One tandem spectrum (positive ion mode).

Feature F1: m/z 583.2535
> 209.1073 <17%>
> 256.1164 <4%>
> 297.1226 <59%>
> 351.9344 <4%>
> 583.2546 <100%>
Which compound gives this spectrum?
C33H35N4O6+; most likely C33H34N4O6 as [M+H]+. No structure assigned. Retention time: 9.9 min.
Peak assignments: 583.2546: precursor; 297.1226: C17H17N2O3+; 209.1073: C14H13N2+

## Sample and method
Sample origin: Homo sapiens
Acquired on: Q Exactive
Clinical group: first episode psychosis
Material: plasma
Dataset: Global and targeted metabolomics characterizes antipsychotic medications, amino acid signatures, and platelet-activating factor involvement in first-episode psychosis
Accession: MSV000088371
